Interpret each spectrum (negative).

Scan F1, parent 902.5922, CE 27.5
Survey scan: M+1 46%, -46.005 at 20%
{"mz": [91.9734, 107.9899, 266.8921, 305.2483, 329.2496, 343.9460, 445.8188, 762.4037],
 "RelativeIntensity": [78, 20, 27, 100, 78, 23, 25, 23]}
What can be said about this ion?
Tentative composition C51H85NO10P-. Much of the strong signal is not assigned to this ion. Observed at 554 s.

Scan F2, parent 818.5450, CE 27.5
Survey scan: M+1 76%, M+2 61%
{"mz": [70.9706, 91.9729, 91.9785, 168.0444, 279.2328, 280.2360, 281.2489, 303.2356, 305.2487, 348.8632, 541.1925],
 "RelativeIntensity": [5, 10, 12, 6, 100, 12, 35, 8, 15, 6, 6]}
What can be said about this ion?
Tentative composition C44H82ClNO8P-. Observed at 558 s.
Annotated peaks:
- 305.2487: C20H33O2-
- 303.2356: C20H31O2-
- 281.2489: C18H33O2-
- 279.2328: C18H31O2-

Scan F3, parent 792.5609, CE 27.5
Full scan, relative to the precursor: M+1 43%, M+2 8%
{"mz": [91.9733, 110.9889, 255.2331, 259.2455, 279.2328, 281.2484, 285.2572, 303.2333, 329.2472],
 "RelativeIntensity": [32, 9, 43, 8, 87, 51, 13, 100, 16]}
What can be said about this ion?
[M-H]- of C45H80NO8P; a weak lead is PE-NMe2(20:4(8Z,11Z,14Z,17Z)/18:1(11Z)), CCC=CCC=CCC=CCC=CCCCCCCC(=O)OCC(COP(=O)(O)OCCN(C)C)OC(=O)CCCCCCCCCC=CCCCCCC or something close to it. Observed at 565 s.
Annotated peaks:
- 329.2472: C22H33O2-
- 303.2333: C20H31O2-
- 285.2572: C21H33-
- 281.2484: C18H33O2-
- 279.2328: C18H31O2-
- 259.2455: C19H31-
- 255.2331: C16H31O2-
Ranked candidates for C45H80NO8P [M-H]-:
- PE-NMe2(20:4(8Z,11Z,14Z,17Z)/18:1(11Z)), CCC=CCC=CCC=CCC=CCCCCCCC(=O)OCC(COP(=O)(O)OCCN(C)C)OC(=O)CCCCCCCCCC=CCCCCCC 0.10
- PE-NMe2(18:1(11Z)/20:4(8Z,11Z,14Z,17Z)), CCC=CCC=CCC=CCC=CCCCCCCC(=O)OC(COC(=O)CCCCCCCCCC=CCCCCCC)COP(=O)(O)OCCN(C)C 0.08
- other 0.82

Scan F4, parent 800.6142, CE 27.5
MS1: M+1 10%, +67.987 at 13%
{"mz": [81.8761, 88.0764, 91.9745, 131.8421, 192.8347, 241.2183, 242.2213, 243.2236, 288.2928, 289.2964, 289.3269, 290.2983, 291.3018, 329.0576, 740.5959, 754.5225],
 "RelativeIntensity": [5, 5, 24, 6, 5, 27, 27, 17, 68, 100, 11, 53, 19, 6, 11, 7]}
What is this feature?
Losses from the precursor: C2H4O2 to 740.5959. By mass alone: 88.0764 C4H10NO-. Observed at 575 s.

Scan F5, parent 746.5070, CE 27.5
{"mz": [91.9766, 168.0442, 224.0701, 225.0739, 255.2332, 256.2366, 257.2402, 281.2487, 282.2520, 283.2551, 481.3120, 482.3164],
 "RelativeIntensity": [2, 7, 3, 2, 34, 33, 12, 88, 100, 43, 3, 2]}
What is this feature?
Composition C41H74NNaO7P-; not identified further. Another ion of the same compound would help confirm this. The spectrum may be mixed. Observed at 630 s.
Annotated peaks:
- 255.2332: C16H31O2-

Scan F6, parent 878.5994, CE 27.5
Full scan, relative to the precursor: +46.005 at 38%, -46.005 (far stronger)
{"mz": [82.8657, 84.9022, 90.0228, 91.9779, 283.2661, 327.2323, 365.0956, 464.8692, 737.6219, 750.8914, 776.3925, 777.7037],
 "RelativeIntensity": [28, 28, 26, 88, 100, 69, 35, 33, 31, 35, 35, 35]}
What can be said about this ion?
Tentative composition C49H85NO10P-. A better scan would help confirm this. Much of the strong signal is not assigned to this ion. Observed at 672 s.

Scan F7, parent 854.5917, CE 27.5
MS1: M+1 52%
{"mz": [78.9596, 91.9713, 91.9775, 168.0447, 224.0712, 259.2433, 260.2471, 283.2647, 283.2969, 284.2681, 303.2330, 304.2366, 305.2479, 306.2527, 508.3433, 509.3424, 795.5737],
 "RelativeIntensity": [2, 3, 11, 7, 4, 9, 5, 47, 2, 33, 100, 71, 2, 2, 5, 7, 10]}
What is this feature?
Likely the lipid PC 38:4 (C46H84NO8P, [M+HCOO]-). Observed at 675 s.
Annotated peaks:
- 509.3424: C29H50O5P-
- 508.3433: C25H51NO7P-
- 303.2330: C20H31O2-
- 283.2647: C18H35O2-
- 259.2433: C19H31-

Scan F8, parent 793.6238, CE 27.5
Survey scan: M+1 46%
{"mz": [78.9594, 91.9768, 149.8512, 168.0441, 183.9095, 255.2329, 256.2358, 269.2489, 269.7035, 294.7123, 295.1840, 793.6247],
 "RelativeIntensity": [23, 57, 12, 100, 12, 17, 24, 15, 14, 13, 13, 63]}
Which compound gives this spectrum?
A weak lead: SM 41:4;O2, C46H87N2O6P, [M-H]-. Observed at 692 s.
Annotated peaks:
- 793.6247: C46H86N2O6P- (precursor)
- 269.2489: C17H33O2-
- 255.2329: C16H31O2-
- 168.0441: C4H11NO4P-
- 78.9594: O3P-

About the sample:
Organism: Mus musculus
Instrument: Thermo Q Exactive Orbitrap
Treatment: dimethyl fumarate
Medium: linoleic acid-enriched diet
Material: blood plasma
Sample metadata: diet: LA; chromatography: Reversed phase; Thermo Acclaim C30 (150 x 2.1mm,3um); sample source: Plasma
Title: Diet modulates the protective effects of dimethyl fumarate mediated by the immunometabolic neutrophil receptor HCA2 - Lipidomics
